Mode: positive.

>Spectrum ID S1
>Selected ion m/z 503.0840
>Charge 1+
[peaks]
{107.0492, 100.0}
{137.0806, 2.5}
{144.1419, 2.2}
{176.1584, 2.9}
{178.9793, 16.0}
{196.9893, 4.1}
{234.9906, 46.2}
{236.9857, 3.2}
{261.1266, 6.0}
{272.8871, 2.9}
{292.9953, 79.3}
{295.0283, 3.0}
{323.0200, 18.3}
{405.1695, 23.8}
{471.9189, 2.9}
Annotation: Neutral losses: C6H12O6 to 323.0200, C12H20O10 to 178.9793. By mass alone: 107.0492 C7H7O+. Tentative formulas, best first: C20H23O13S+ 0.11. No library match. It comes off at 93 s.

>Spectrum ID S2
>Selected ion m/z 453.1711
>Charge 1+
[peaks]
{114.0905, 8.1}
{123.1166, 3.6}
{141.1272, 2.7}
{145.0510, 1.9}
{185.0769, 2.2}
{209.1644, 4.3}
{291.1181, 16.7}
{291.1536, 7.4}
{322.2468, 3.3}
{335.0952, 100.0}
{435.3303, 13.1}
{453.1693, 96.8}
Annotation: Neutral losses: C6H10O5 to 291.1181. No confident formula. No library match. It comes off at 140 s.

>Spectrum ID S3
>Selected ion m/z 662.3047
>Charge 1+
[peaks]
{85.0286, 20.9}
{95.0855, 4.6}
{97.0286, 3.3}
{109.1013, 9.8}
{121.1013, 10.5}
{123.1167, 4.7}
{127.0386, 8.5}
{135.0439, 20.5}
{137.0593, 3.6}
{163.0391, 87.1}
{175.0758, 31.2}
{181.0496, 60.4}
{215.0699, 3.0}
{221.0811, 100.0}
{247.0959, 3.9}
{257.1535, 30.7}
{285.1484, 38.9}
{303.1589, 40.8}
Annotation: By mass alone: 121.1013 C9H13+, 109.1013 C8H13+, 85.0286 C4H5O2+. Tentative formulas, best first: C30H48NO15+ 0.24. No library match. It comes off at 159 s.

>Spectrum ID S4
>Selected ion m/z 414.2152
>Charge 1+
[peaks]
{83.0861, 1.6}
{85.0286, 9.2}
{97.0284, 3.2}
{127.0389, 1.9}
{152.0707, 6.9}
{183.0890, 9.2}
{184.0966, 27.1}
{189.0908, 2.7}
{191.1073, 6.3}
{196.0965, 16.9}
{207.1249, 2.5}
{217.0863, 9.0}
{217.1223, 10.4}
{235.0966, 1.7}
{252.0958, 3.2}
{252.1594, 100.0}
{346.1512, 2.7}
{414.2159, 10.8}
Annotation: By mass alone: 152.0707 C8H10NO2+, 85.0286 C4H5O2+. No confident formula. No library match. It comes off at 162 s.

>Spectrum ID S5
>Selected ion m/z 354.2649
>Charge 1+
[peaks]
{103.0755, 26.9} "C5H11O2+"
{109.1012, 9.9} "C8H13+"
{133.1378, 5.1}
{165.0911, 8.9} "C10H13O2+"
{182.1176, 58.3} "C10H16NO2+"
{183.1021, 13.4} "C10H15O3+"
{200.0708, 100.0}
{200.1282, 55.9} "C10H18NO3+"
{214.0864, 9.8}
{224.1281, 23.6} "C12H18NO3+"
{228.1024, 13.3}
{240.1025, 13.5}
{242.1396, 11.4} "C12H20NO4+"
{294.2411, 8.9}
{312.2532, 48.9} "C18H34NO3+ loss of C2H2O"
{336.1971, 12.6}
{354.2640, 30.7} "C20H36NO4+ precursor"
Annotation: Best ion formula, uncertain: C20H36NO4+. It comes off at 313 s.

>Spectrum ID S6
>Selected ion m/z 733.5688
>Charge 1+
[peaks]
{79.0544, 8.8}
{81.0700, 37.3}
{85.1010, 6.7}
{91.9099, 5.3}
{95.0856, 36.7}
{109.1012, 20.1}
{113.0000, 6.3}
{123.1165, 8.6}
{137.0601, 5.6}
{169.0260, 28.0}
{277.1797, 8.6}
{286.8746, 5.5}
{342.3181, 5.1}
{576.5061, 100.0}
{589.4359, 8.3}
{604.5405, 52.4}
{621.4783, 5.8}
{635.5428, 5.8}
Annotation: By mass alone: 123.1165 C9H15+, 109.1012 C8H13+, 95.0856 C7H11+, 85.1010 C6H13+, 81.0700 C6H9+, 79.0544 C6H7+. No confident formula. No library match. It comes off at 351 s.

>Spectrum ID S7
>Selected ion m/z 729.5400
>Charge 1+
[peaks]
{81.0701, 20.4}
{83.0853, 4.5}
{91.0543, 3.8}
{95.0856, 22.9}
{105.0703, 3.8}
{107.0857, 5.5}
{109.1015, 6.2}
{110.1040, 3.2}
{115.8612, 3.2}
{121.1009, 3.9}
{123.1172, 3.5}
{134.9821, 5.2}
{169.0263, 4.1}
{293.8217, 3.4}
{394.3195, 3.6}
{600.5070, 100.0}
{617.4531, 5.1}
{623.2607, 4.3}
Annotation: By mass alone: 109.1015 C8H13+, 107.0857 C8H11+, 95.0856 C7H11+, 81.0701 C6H9+. No confident formula. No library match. It comes off at 351 s.

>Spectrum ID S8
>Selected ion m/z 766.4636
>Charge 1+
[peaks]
{81.1067, 1.3}
{94.9354, 1.2}
{363.1440, 2.1}
{386.8771, 1.9}
{450.1278, 2.1}
{468.1401, 2.8} "C24H18N7O4+"
{469.1254, 3.3} "C24H17N6O5+"
{471.1430, 2.5} "C24H19N6O5+"
{483.9065, 1.7}
{486.1531, 18.7} "C24H20N7O5+"
{542.2148, 7.4} "C28H28N7O5+"
{598.2800, 2.8} "C32H36N7O5+"
{599.2653, 2.3}
{654.3407, 16.1} "C36H44N7O5+"
{675.2296, 1.6}
{756.3549, 1.7}
{766.4659, 100.0} "C44H60N7O5+ precursor"
Annotation: [M+H]+ of C44H59N7O5, probably Iscotrizinol, CCCCC(CC)COC(=O)c1ccc(Nc2nc(Nc3ccc(C(=O)NC(C)(C)C)cc3)nc(Nc3ccc(C(=O)OCC(CC)CCCC)cc3)n2)cc1. Class: Benzene and substituted derivatives. It comes off at 373 s.
Possible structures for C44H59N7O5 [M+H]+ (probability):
0.83 Iscotrizinol, CCCCC(CC)COC(=O)c1ccc(Nc2nc(Nc3ccc(C(=O)NC(C)(C)C)cc3)nc(Nc3ccc(C(=O)OCC(CC)CCCC)cc3)n2)cc1
0.17 something else

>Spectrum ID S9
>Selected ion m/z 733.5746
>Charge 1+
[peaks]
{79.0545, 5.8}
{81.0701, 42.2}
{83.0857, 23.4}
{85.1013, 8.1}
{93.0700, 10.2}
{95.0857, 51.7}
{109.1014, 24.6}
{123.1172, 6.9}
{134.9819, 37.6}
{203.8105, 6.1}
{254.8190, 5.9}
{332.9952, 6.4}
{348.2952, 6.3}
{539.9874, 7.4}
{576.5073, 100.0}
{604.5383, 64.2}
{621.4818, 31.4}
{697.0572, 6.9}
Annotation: By mass alone: 123.1172 C9H15+, 109.1014 C8H13+, 95.0857 C7H11+, 93.0700 C7H9+, 85.1013 C6H13+, 83.0857 C6H11+, 81.0701 C6H9+, 79.0545 C6H7+. No confident formula. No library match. It comes off at 429 s.

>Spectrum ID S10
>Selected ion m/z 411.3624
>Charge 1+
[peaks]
{81.0700, 12.3} "C6H9+"
{83.0857, 26.2} "C6H11+"
{95.0856, 7.8} "C7H11+"
{97.0651, 18.4} "C6H9O+"
{97.1013, 4.8} "C7H13+"
{107.0858, 3.1} "C8H11+"
{109.0648, 8.7} "C7H9O+"
{109.1010, 3.4} "C8H13+"
{111.1163, 2.4} "C8H15+"
{123.1168, 2.6} "C9H15+"
{135.1167, 3.9} "C10H15+"
{149.1325, 4.1} "C11H17+"
{161.0961, 5.1} "C11H13O+"
{163.1483, 9.0} "C12H19+"
{175.1119, 4.0} "C12H15O+"
{275.2740, 9.0} "C20H35+"
{282.7052, 2.3}
{411.3630, 100.0} "C29H47O+ precursor"
Annotation: C29H47O+; most likely C29H46O as [M+H]+. No structure assigned. Class: Steroids and steroid derivatives. It comes off at 435 s.
Possible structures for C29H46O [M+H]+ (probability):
0.40 Stigmasta-4,6-dien-3-one, CCC(CCC(C)C1CCC2C3C=CC4=CC(=O)CCC4(C)C3CCC12C)C(C)C
0.06 Stigmasta-3,5-dien-7-one, CCC(CCC(C)C1CCC2C3C(=O)C=C4C=CCCC4(C)C3CCC12C)C(C)C
0.04 CCC(CCC(C)C1CCC2C3CC(=O)C4=CC=CCC4(C)C3CCC12C)C(C)C
0.50 something else

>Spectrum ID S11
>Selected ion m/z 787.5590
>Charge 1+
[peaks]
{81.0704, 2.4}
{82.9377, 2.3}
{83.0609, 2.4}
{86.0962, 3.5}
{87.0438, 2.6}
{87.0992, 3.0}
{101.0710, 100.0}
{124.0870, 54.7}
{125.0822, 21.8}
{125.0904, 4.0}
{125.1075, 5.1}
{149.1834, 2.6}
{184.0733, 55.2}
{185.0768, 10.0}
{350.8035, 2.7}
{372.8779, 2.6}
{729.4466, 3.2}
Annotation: By mass alone: 125.1075 C7H13N2+, 125.0822 C5H9N4+, 124.0870 C6H10N3+, 101.0710 C4H9N2O+. No confident formula. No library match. It comes off at 463 s.

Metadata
Organism or sample type: Cucumis melo
MS platform: Q Exactive
This injection: material: root; treatment: Pseudomonas 1606 and 3610 together
Title: bacterized plants
Keywords: Bacterized plants
